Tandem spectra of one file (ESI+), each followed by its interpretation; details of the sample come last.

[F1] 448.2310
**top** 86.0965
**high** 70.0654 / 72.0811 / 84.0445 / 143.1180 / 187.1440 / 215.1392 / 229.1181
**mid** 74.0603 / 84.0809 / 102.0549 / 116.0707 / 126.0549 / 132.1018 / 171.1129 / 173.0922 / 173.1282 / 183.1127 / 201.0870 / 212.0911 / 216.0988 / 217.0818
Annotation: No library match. No formula scored well. By mass alone: 116.0707 C5H10NO2+, 102.0549 C4H8NO2+, 86.0965 C5H12N+, 84.0809 C5H10N+, 84.0445 C4H6NO+, 74.0603 C3H8NO+, 72.0811 C4H10N+, 70.0654 C4H8N+. Retention 35 s.

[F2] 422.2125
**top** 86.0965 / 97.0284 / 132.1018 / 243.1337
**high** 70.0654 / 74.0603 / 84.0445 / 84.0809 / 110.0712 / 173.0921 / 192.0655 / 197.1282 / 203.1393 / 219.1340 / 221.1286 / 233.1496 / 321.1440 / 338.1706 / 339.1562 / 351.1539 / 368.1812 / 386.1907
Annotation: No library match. Candidate ion formulas, none certain: C17H32N3O9+ (100% of fragment height). Neutral losses: 2 H2O to 386.1907, 3 H2O to 368.1812, C8H13NO5 to 219.1340. By mass alone: 86.0965 C5H12N+, 84.0809 C5H10N+, 84.0445 C4H6NO+, 74.0603 C3H8NO+, 70.0654 C4H8N+. Retention 36 s.

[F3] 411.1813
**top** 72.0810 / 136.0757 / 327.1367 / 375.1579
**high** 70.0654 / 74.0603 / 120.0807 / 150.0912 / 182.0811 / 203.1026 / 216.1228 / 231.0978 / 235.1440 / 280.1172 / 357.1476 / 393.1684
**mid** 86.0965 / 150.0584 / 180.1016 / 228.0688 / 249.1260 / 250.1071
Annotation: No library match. No formula scored well. By mass alone: 86.0965 C5H12N+, 74.0603 C3H8NO+, 72.0810 C4H10N+, 70.0654 C4H8N+. Retention 36 s.

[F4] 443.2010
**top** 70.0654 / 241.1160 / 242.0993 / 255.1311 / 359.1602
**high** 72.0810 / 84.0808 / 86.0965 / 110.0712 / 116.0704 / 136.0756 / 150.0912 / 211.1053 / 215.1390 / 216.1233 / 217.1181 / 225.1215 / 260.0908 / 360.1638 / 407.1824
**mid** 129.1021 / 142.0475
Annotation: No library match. Candidate ion formulas, none certain: C20H31N2O9+ (92% of fragment height). Neutral losses: 2 H2O to 407.1824. By mass alone: 116.0704 C5H10NO2+, 86.0965 C5H12N+, 84.0808 C5H10N+, 72.0810 C4H10N+, 70.0654 C4H8N+. Retention 37 s.

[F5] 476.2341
**top** 86.0965 [C5H12N+]
**high** 70.0655 [C4H8N+] / 72.0811 [C4H10N+] / 157.1337 [C8H17N2O+] / 185.1285 [C9H17N2O2+]
**mid** 60.0448 [C2H6NO+] / 74.0603 [C3H8NO+] / 84.0446 [C4H6NO+] / 101.0711 [C4H9N2O+] / 102.0549 [C4H8NO2+] / 118.0863 [C5H12NO2+] / 143.1177 [C7H15N2O+] / 159.0767 [C6H11N2O3+] / 183.1126 [C9H15N2O2+] / 187.1442 [C9H19N2O2+] / 200.1403 / 201.1233 [C9H17N2O3+] / 202.0820 [C7H12N3O4+] / 215.1391 [C10H19N2O3+] / 229.1183 [C10H17N2O4+] / 230.1134 [C9H16N3O4+] / 231.0972 [C9H15N2O5+]
Annotation: Ion formula probably C19H34N5O9+. This scan alone may not settle the call. (p = 0.73). Retention 37 s.

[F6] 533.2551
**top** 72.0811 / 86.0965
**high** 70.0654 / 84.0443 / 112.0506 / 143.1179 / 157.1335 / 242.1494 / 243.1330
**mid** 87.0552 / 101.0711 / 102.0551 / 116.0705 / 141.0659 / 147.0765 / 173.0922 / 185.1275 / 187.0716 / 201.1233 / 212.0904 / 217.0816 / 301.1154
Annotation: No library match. No formula scored well. By mass alone: 116.0705 C5H10NO2+, 102.0551 C4H8NO2+, 101.0711 C4H9N2O+, 87.0552 C3H7N2O+, 86.0965 C5H12N+, 84.0443 C4H6NO+, 72.0811 C4H10N+, 70.0654 C4H8N+. Retention 37 s.

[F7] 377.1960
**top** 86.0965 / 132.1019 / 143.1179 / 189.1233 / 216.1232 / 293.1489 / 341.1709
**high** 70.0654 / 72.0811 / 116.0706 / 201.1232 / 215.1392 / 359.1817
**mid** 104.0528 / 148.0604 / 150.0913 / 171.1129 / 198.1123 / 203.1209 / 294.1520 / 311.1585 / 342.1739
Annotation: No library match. No formula scored well. By mass alone: 116.0706 C5H10NO2+, 86.0965 C5H12N+, 72.0811 C4H10N+, 70.0654 C4H8N+. Retention 39 s.

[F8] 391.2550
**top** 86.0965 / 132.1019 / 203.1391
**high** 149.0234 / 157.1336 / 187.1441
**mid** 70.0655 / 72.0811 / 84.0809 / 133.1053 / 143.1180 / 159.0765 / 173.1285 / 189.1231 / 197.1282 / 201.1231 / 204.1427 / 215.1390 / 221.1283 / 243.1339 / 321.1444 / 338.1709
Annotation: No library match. Candidate ion formulas, none certain: C17H35N4O6+ (89% of fragment height). By mass alone: 86.0965 C5H12N+, 84.0809 C5H10N+, 72.0811 C4H10N+, 70.0655 C4H8N+. Retention 39 s.

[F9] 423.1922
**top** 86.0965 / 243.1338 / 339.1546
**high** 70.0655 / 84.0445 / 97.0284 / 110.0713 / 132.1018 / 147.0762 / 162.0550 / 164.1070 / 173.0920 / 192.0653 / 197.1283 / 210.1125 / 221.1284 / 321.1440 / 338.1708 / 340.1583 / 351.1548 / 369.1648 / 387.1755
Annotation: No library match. Candidate ion formulas, none certain: C21H31N2O5S+ (92% of fragment height). By mass alone: 147.0762 C5H11N2O3+, 86.0965 C5H12N+, 84.0445 C4H6NO+, 70.0655 C4H8N+. Retention 40 s.

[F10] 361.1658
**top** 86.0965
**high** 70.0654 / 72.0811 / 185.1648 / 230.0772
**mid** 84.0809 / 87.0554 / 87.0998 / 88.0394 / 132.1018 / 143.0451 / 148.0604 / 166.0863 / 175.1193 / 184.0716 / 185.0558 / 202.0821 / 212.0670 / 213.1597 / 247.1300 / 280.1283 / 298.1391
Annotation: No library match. No formula scored well. By mass alone: 88.0394 C3H6NO2+, 87.0554 C3H7N2O+, 86.0965 C5H12N+, 84.0809 C5H10N+, 72.0811 C4H10N+, 70.0654 C4H8N+. Retention 41 s.

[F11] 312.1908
**top** 70.0654 [C4H8N+] / 213.1233 [C10H17N2O3+ (C5H9NO lost)]
**high** 215.1392 [C10H19N2O3+ (C5H7NO lost)] / 312.1909 [C15H26N3O4+ (precursor)]
**mid** 72.0811 [C4H10N+] / 86.0965 [C5H12N+] / 116.0706 [C5H10NO2+] / 126.0548 [C6H8NO2+] / 199.0688 / 214.1268 / 216.1428 / 295.1649 [C15H23N2O4+ (NH3 lost)]
**low** 71.0687 / 84.0808 / 98.0601 [C5H8NO+] / 110.0714 [C5H8N3+] / 120.0808 / 180.0880 / 195.1127 / 197.1282 [C10H17N2O2+] / 276.1223 / 294.1327
Annotation: [M+H]+ of C15H25N3O4; a weak lead is Val-pro-pro, CC(C)C(N)C(=O)N1CCCC1C(=O)N1CCCC1C(=O)O or something close to it. This scan alone may not settle the call. (p = 0.65). Retention 41 s.
Ranked candidates for C15H25N3O4 [M+H]+: Val-pro-pro, CC(C)C(N)C(=O)N1CCCC1C(=O)N1CCCC1C(=O)O, p=0.65 | not listed, p=0.35

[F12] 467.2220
**top** 281.1492
**high** 70.0655 [C4H8N+] / 86.0966 [C5H12N+] / 110.0713 [C5H8N3+] / 120.0808 / 122.0600 [C7H8NO+] / 124.0756 [C7H10NO+] / 235.1437 [C13H19N2O2+] / 317.1703
**mid** 72.0810 [C4H10N+] / 116.0707 [C5H10NO2+] / 132.1022 [C6H14NO2+] / 136.0762 [C8H10NO+] / 147.0762 [C5H11N2O3+] / 158.0813 [C7H12NO3+] / 203.1389 [C9H19N2O3+] / 223.1554 / 239.1136 / 251.1505 / 282.1523 / 382.2011 / 467.2229 [C18H32N6NaO7+ (precursor)]
Annotation: Ion C18H32N6NaO7+, likely [M+Na]+ of C18H32N6O7; structure open. Another ion of the same compound would help confirm this. (p = 0.77). Retention 41 s.

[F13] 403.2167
**top** 72.0811 [C4H10N+] / 86.0965 [C5H12N+]
**high** 70.0654 [C4H8N+] / 136.0757 [C8H10NO+] / 185.1648 [C10H21N2O+] / 215.1390 [C10H19N2O3+]
**mid** 74.0604 [C3H8NO+] / 84.0446 [C4H6NO+] / 84.0809 [C5H10N+] / 87.0554 [C3H7N2O+] / 101.0710 [C4H9N2O+] / 110.0715 [C5H8N3+] / 116.0707 [C5H10NO2+] / 129.1021 [C6H13N2O+] / 134.0961 [C9H12N+] / 143.1180 [C7H15N2O+] / 148.0606 [C5H10NO4+] / 157.1336 [C8H17N2O+] / 171.1131 [C8H15N2O2+] / 197.1286 [C10H17N2O2+] / 200.1387 [C9H18N3O2+] / 243.1335 [C11H19N2O4+]
Annotation: Ion formula probably C17H31N4O7+. (p = 0.74). Retention 42 s.

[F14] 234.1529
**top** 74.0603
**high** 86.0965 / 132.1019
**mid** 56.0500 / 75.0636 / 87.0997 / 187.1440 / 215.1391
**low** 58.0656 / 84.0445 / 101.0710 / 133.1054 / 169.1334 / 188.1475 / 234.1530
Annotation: [M+H]+ of C10H20N2O4; a weak lead is Ile-Thr, CCC(C)C(N)C(=O)NC(C(=O)O)C(C)O or something close to it. Class: Carboxylic acids and derivatives. The selected precursor is its M+1 isotope peak. (p = 0.50). Retention 43 s.

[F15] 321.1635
**top** 221.1286 [C12H17N2O2+] / 267.1335 [C13H19N2O4+ (3 H2O lost)]
**high** 86.0965 [C5H12N+] / 108.0443 [C6H6NO+] / 116.0706 [C5H10NO2+] / 159.0917 [C10H11N2+] / 161.0921 [C6H13N2O3+] / 189.0870 [C7H13N2O4+]
**mid** 70.0655 [C4H8N+] / 72.0811 [C4H10N+] / 85.0398 [C3H5N2O+] / 104.0528 / 132.1018 [C6H14NO2+] / 143.0815 [C6H11N2O2+] / 143.1179 [C7H15N2O+] / 144.0805 [C10H10N+] / 158.1000 / 189.1231 [C8H17N2O3+] / 203.1209 / 222.1318 / 268.1368 / 303.0974
Annotation: Ion C13H25N2O7+, likely [M+H]+ of C13H24N2O7; structure open. This scan alone may not settle the call. (p = 0.82). Retention 43 s.

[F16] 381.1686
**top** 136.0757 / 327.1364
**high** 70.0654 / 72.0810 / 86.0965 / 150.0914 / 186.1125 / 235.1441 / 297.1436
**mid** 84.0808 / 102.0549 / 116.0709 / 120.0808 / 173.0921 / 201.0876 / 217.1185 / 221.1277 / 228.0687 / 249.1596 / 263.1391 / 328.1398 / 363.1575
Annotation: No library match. Candidate ion formulas, none certain: C15H29N2O7S+ (92% of fragment height). Neutral losses: 3 H2O to 327.1364. By mass alone: 116.0709 C5H10NO2+, 102.0549 C4H8NO2+, 86.0965 C5H12N+, 84.0808 C5H10N+, 72.0810 C4H10N+, 70.0654 C4H8N+. Retention 43 s.

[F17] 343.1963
**top** 70.0654 [C4H8N+] / 86.0965 [C5H12N+]
**high** 116.0705 [C5H10NO2+] / 215.1390 [C10H19N2O3+] / 228.1342 [C10H18N3O3+] / 231.0974 [C9H15N2O5+]
**mid** 72.0811 [C4H10N+] / 105.0334 [C7H5O+] / 110.0714 [C5H8N3+] / 112.0505 [C4H6N3O+] / 129.1021 [C6H13N2O+] / 157.0976 [C7H13N2O2+] / 163.0751 [C10H11O2+] / 173.0921 [C7H13N2O3+] / 183.1128 [C9H15N2O2+] / 187.1074 [C8H15N2O3+] / 196.0606 [C9H10NO4+] / 199.1076 [C9H15N2O3+] / 211.1074 [C10H15N2O3+] / 227.1027 [C10H15N2O4+] / 229.1183 [C10H17N2O4+] / 230.1137 [C9H16N3O4+]
Annotation: [M+H]+ of C15H26N4O5; a weak lead is Leu-Asn-Pro, CC(C)CC(N)C(=O)NC(CC(N)=O)C(=O)N1CCCC1C(=O)O or something close to it. (p = 0.52). Retention 43 s.
Ranked candidates for C15H26N4O5 [M+H]+: Leu-Asn-Pro, CC(C)CC(N)C(=O)NC(CC(N)=O)C(=O)N1CCCC1C(=O)O, p=0.12 | Ile-Asn-Pro, CCC(C)C(N)C(=O)NC(CC(N)=O)C(=O)N1CCCC1C(=O)O, p=0.06 | not listed, p=0.82

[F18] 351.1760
**top** 267.1335 [C13H19N2O4+ (CH8O4 lost)]
**high** 86.0965 [C5H12N+] / 136.0756 [C8H10NO+] / 221.1285 [C12H17N2O2+] / 297.1437 [C14H21N2O5+ (3 H2O lost)]
**mid** 70.0654 [C4H8N+] / 72.0811 [C4H10N+] / 84.0445 [C4H6NO+] / 85.0397 [C3H5N2O+] / 108.0443 [C6H6NO+] / 120.0807 / 132.1018 [C6H14NO2+] / 143.1179 [C7H15N2O+] / 156.0656 [C7H10NO3+] / 187.1076 [C8H15N2O3+] / 189.1235 [C8H17N2O3+] / 210.1123 [C11H16NO3+] / 235.1441 [C13H19N2O2+] / 251.1388 [C13H19N2O3+] / 268.1367 / 298.1468 / 315.1543 [C14H23N2O6+ (2 H2O lost)]
Annotation: Ion C14H27N2O8+, likely [M+H]+ of C14H26N2O8; structure open. Class: Carboxylic acids and derivatives. (p = 0.88). Retention 44 s.
Ranked candidates for C14H26N2O8 [M+H]+: CC(C)CC(NC(=O)CNCC(=O)C(O)C(O)C(O)CO)C(=O)O (in silico), p=0.10 | CCC(C)C(NC(=O)CNCC(=O)C(O)C(O)C(O)CO)C(=O)O (in silico), p=0.03 | not listed, p=0.87

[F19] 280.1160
**top** 116.0706 [C5H10NO2+] / 136.0757 [C8H10NO+]
**high** 234.1124 [C13H16NO3+ (CH2O2 lost)]
**mid** 70.0654 [C4H8N+] / 72.0811 [C4H10N+] / 86.0965 [C5H12N+] / 91.0543 [C7H7+] / 104.0528 / 117.0740 / 119.0492 [C8H7O+] / 120.0807 / 131.0577 / 132.0808 [C9H10N+] / 137.0792 / 262.1071 [C14H16NO4+ (H2O lost)] / 280.1156 [C14H18NO5+ (precursor)]
**low** 56.0500 / 87.0316 / 114.0550 / 144.0807 / 215.1391 / 216.1024
Annotation: Ion formula probably C14H18NO5+. Class: Carboxylic acids and derivatives. This scan alone may not settle the call. (p = 0.89). Retention 45 s.

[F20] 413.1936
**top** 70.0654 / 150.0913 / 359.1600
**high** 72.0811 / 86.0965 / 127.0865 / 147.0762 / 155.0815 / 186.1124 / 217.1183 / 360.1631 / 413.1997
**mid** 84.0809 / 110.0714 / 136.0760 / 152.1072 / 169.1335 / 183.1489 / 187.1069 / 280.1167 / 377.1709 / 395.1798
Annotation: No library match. Candidate ion formulas, none certain: C19H29N2O8+ (96% of fragment height). By mass alone: 147.0762 C5H11N2O3+, 86.0965 C5H12N+, 84.0809 C5H10N+, 72.0811 C4H10N+, 70.0654 C4H8N+. Retention 45 s.

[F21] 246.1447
**top** 86.0965 [C5H12N+] / 132.1018 [C6H14NO2+]
**high** 87.0553 [C3H7N2O+]
**mid** 88.0393 [C3H6NO2+] / 115.0502 [C4H7N2O2+] / 116.0705 [C5H10NO2+] / 141.1021 [C7H13N2O+] / 143.1179 [C7H15N2O+] / 166.0863 [C9H12NO2+ (CH8N2O2 lost)] / 187.1075 [C8H15N2O3+ (C2H5NO lost)] / 189.1232 [C8H17N2O3+ (C2H3NO lost)] / 201.1232 [C9H17N2O3+ (CH3NO lost)] / 212.0917
**low** 70.0655 / 87.0997 / 104.0528 / 133.1054 / 183.1127 / 229.1182
Annotation: Ion C10H20N3O4+, likely [M+H]+ of C10H19N3O4; structure open. Class: Carboxylic acids and derivatives. (p = 0.97). Retention 46 s.
Ranked candidates for C10H19N3O4 [M+H]+: Asn-Leu, CC(C)CC(NC(=O)C(N)CC(N)=O)C(=O)O, p=0.12 | Asparaginyl-Isoleucine, CCC(C)C(NC(=O)C(N)CC(N)=O)C(=O)O, p=0.04 | not listed, p=0.84

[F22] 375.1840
**top** 86.0965 [C5H12N+]
**high** 70.0655 [C4H8N+] / 72.0811 [C4H10N+] / 84.0445 [C4H6NO+] / 87.0554 [C3H7N2O+] / 102.0550 [C4H8NO2+] / 132.1018 [C6H14NO2+] / 133.0607 [C4H9N2O3+] / 216.0980 [C8H14N3O4+] / 226.0824 [C9H12N3O4+] / 244.0925 [C9H14N3O5+]
**mid** 88.0394 [C3H6NO2+] / 129.0657 [C5H9N2O2+] / 129.1022 [C6H13N2O+] / 143.1179 [C7H15N2O+] / 157.1336 [C8H17N2O+] / 181.0607 [C8H9N2O3+] / 185.1286 [C9H17N2O2+] / 197.1285 [C10H17N2O2+] / 199.0714 [C8H11N2O4+] / 201.1234 [C9H17N2O3+] / 294.1440 [C14H20N3O4+ (CH7NO3 lost)]
Annotation: Ion C15H27N4O7+, likely [M+H]+ of C15H26N4O7; structure open. This scan alone may not settle the call. (p = 0.84). Retention 46 s.

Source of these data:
Organism: Mus musculus
Acquired on: Q Exactive
Preparation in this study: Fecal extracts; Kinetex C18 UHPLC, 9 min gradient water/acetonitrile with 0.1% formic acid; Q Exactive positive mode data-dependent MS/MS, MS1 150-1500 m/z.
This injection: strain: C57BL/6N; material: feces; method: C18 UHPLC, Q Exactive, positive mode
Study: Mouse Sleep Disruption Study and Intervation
Keywords: Sleep Disruption
